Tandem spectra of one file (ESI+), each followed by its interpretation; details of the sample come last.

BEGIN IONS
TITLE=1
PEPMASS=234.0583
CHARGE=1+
84.9598 3
92.0494 3
93.0574 100 C6H7N+•
94.0608 3
97.1087 2
138.9906 2
END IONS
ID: Best ion formula, uncertain: C12H12NO2S+. tR 6.6 min. Energy setting: 40.

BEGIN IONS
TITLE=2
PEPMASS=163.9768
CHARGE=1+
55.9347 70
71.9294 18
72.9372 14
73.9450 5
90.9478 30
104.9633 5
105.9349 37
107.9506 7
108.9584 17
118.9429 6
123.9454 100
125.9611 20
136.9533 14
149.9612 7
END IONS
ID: Reads as inorganic or metal-containing ion. tR 6.6 min. Energy setting: 40.

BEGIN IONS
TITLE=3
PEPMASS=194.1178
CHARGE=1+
58.0654 19 C3H8N+
107.0492 21 C7H7O+ loss of C4H9NO
116.9680 5
135.0441 100 C8H7O2+ loss of C3H9N
194.1177 95 C11H16NO2+ (precursor)
END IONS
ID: Tentatively (4-carboxyphenyl)methyl-trimethylazanium, C[N+](C)(C)Cc1ccc(C(=O)O)cc1 (C11H16NO2, [M]+). tR 6.6 min. Energy setting: 40.
Structure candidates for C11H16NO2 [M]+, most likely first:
  0.58 (4-carboxyphenyl)methyl-trimethylazanium, C[N+](C)(C)Cc1ccc(C(=O)O)cc1
  0.06 (3-carboxyphenyl)methyl-trimethylazanium, C[N+](C)(C)Cc1cccc(C(=O)O)c1
  0.36 none of these

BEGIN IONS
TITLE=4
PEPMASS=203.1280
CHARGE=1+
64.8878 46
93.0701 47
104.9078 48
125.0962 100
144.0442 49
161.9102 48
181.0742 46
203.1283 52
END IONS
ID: Best ion formula, uncertain: C10H19O4+. Possibly formed in the source. tR 6.7 min. Energy setting: 40.

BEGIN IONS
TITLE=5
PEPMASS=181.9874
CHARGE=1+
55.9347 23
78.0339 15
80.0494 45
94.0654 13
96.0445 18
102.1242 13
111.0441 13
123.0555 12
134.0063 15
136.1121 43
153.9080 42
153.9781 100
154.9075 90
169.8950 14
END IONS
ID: Reads as inorganic or metal-containing ion. A better scan would help confirm this. tR 6.7 min. Energy setting: 40.

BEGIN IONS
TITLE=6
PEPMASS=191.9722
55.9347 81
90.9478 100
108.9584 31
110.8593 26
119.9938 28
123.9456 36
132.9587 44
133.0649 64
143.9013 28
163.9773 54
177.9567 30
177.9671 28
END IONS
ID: Reads as inorganic or metal-containing ion. tR 6.7 min. Energy setting: 40.

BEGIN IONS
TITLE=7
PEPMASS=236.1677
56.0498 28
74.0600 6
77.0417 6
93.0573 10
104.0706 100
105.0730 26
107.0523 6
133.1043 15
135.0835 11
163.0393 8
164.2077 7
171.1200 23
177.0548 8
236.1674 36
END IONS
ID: Formula candidates: C11H26NO2S+, score 0.89. If C11H26NO2S+: fragment formulas: 171.1200 C10H19S+, 135.0835 C6H15OS+, 133.1043 C7H17S+, 107.0523 C4H11OS+, 104.0706 C4H10NO2+, 77.0417 C3H9S+, 74.0600 C3H8NO+, 56.0498 C3H6N+. tR 6.7 min. Energy setting: 40.

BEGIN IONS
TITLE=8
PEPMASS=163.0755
55.9346 24
71.9294 6
72.9372 5
90.9477 12
95.0492 12 C6H7O+ loss of C4H4O
105.0335 100 C7H5O+ loss of C3H6O
105.9348 14
108.9583 7
123.9454 35
125.9611 6
133.0285 10 C8H5O2+ loss of C2H6
135.0441 10 C8H7O2+ loss of C2H4
136.9531 4
163.0753 14 C10H11O2+ (precursor)
END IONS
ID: Best ion formula, uncertain: C10H11O2+. tR 6.7 min. Energy setting: 40.
Structure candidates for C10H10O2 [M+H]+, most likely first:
  0.11 Allyl benzoate, C=CCOC(=O)c1ccccc1
  0.06 Benzoylacetone, CC(=O)CC(=O)c1ccccc1
  0.83 none of these

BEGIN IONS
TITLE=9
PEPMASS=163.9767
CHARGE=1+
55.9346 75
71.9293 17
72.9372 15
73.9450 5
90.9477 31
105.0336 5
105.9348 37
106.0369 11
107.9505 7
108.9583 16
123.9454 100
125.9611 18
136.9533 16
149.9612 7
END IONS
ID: Reads as inorganic or metal-containing ion. tR 6.7 min. Energy setting: 40.

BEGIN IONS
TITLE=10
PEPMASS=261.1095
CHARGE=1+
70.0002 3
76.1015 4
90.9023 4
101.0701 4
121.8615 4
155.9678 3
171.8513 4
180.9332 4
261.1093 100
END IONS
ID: The ion is C13H18NaO4+. This ion alone may not settle the call. tR 6.7 min. Energy setting: 40.

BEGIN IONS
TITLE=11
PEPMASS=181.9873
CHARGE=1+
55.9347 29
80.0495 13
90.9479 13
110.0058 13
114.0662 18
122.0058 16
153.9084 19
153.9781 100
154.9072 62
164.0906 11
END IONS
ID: Reads as inorganic or metal-containing ion. tR 6.7 min. Energy setting: 40.

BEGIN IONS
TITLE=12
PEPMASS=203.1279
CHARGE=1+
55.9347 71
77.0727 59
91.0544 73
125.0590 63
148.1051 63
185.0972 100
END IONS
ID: Best ion formula, uncertain: C10H19O4+. This ion alone may not settle the call. tR 6.7 min. Energy setting: 40.

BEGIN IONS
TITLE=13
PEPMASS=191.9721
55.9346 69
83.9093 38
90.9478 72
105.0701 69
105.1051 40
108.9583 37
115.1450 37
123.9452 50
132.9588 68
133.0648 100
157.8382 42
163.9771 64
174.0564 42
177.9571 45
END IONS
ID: Reads as inorganic or metal-containing ion. tR 6.7 min. Energy setting: 40.

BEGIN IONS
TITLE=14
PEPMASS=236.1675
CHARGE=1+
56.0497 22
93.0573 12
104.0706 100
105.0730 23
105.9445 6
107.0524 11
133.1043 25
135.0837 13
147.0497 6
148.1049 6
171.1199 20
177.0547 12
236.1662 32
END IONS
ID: Formula candidates: C11H26NO2S+, score 0.90. If C11H26NO2S+: fragment formulas: 171.1199 C10H19S+, 135.0837 C6H15OS+, 133.1043 C7H17S+, 107.0524 C4H11OS+, 104.0706 C4H10NO2+, 56.0497 C3H6N+. tR 6.7 min. Energy setting: 40.

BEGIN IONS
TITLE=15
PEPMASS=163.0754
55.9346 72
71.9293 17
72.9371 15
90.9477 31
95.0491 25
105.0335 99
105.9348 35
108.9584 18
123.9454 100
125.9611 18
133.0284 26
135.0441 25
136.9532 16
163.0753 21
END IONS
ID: Best ion formula, uncertain: C10H11O2+. Possibly formed in the source. Some main peaks are unassigned, so the spectrum may be mixed. The spectrum may be mixed. tR 6.7 min. Energy setting: 40.

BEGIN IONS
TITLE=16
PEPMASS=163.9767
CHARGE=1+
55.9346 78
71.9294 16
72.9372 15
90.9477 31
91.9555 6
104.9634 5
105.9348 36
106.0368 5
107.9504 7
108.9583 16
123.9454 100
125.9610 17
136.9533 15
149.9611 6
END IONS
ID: Reads as inorganic or metal-containing ion. tR 6.8 min. Energy setting: 40.

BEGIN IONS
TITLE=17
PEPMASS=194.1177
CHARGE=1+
58.0654 19 C3H8N+
107.0491 18 C7H7O+ loss of C4H9NO
116.9681 4
135.0441 100 C8H7O2+ loss of C3H9N
194.1176 99 C11H16NO2+ (precursor)
END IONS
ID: Tentatively (4-carboxyphenyl)methyl-trimethylazanium, C[N+](C)(C)Cc1ccc(C(=O)O)cc1 (C11H16NO2, [M]+). tR 6.8 min. Energy setting: 40.
Structure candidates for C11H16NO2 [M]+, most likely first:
  0.57 (4-carboxyphenyl)methyl-trimethylazanium, C[N+](C)(C)Cc1ccc(C(=O)O)cc1
  0.06 (3-carboxyphenyl)methyl-trimethylazanium, C[N+](C)(C)Cc1cccc(C(=O)O)c1
  0.37 none of these

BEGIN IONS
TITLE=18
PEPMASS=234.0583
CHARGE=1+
74.0775 2
93.0573 100 C6H7N+•
161.0007 3
170.1542 9
END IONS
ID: Best ion formula, uncertain: C12H12NO2S+. tR 6.8 min. Energy setting: 40.

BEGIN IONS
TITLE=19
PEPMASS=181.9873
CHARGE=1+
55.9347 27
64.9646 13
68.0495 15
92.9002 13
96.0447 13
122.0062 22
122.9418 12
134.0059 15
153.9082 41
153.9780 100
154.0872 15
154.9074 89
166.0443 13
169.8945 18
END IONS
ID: Reads as inorganic or metal-containing ion. tR 6.8 min. Energy setting: 40.

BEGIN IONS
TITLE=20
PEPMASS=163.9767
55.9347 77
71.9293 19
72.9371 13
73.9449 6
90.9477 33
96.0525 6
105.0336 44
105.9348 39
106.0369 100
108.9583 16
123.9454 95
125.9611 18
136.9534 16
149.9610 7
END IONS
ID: Reads as inorganic or metal-containing ion. tR 6.8 min. Energy setting: 40.

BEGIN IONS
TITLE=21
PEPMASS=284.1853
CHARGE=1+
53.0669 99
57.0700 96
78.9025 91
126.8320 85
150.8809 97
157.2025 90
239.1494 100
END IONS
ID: Best ion formula, uncertain: C15H26NO4+. A better scan would help confirm this. tR 6.8 min. Energy setting: 40.

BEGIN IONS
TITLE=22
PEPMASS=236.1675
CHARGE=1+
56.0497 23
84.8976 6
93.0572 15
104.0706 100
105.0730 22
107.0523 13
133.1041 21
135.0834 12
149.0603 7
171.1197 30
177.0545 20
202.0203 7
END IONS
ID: Formula candidates: C11H26NO2S+, score 0.91. If C11H26NO2S+: main product ions: 171.1197 C10H19S+, 135.0834 C6H15OS+, 133.1041 C7H17S+, 107.0523 C4H11OS+, 104.0706 C4H10NO2+, 56.0497 C3H6N+. The spectrum may be mixed. tR 6.8 min. Energy setting: 40.

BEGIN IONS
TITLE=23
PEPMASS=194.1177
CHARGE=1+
58.0653 18 C3H8N+
107.0491 19 C7H7O+ loss of C4H9NO
116.9679 6
135.0440 100 C8H7O2+ loss of C3H9N
162.0549 3
194.1176 89 C11H16NO2+ (precursor)
END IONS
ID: Tentatively (4-carboxyphenyl)methyl-trimethylazanium, C[N+](C)(C)Cc1ccc(C(=O)O)cc1 (C11H16NO2, [M]+). tR 6.8 min. Energy setting: 40.
Structure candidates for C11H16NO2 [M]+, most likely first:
  0.57 (4-carboxyphenyl)methyl-trimethylazanium, C[N+](C)(C)Cc1ccc(C(=O)O)cc1
  0.06 (3-carboxyphenyl)methyl-trimethylazanium, C[N+](C)(C)Cc1cccc(C(=O)O)c1
  0.37 none of these

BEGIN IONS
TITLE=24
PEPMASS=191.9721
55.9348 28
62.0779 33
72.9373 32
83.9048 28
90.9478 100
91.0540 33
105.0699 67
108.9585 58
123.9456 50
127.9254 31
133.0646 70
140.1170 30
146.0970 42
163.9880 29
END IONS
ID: Reads as inorganic or metal-containing ion. A better scan would help confirm this. tR 6.8 min. Energy setting: 40.

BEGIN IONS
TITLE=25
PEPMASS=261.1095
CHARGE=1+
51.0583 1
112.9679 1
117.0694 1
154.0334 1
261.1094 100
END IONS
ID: The ion is C13H18NaO4+. This ion alone may not settle the call. tR 6.8 min. Energy setting: 40.

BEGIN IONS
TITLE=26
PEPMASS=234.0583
93.0573 100 C6H7N+•
94.9360 3
133.8514 3
208.9445 6
END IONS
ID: Ion C12H12NO2S+, likely [M+H]+ of C12H11NO2S; structure open. tR 6.9 min. Energy setting: 40.

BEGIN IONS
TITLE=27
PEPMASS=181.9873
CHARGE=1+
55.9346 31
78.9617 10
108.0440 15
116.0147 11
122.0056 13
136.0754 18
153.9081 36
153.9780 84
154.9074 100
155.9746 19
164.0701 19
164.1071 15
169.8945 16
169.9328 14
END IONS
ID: Reads as inorganic or metal-containing ion. tR 6.9 min. Energy setting: 40.

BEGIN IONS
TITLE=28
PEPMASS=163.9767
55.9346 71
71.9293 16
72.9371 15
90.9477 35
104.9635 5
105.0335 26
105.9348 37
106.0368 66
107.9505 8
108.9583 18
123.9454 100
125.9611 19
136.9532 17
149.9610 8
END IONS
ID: Reads as inorganic or metal-containing ion. tR 6.9 min. Energy setting: 40.

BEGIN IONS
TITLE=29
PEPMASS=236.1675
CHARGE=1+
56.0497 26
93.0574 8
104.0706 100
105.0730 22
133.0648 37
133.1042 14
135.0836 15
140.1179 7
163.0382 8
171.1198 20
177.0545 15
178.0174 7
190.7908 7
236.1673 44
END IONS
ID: Low-mass fragments fit 104.0706 C4H10NO2+. tR 6.9 min. Energy setting: 40.

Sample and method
Source: Homo sapiens
MS platform: Thermo Q Exactive HF-X Orbitrap
This injection: material: monocytes (cultured cells); method: reversed phase C18, positive mode; treatment: beta-glucan; chromatography: Reversed phase; ACQUITY UPLC BEH C18 (100 x 2.1mm,1.7um)
Title: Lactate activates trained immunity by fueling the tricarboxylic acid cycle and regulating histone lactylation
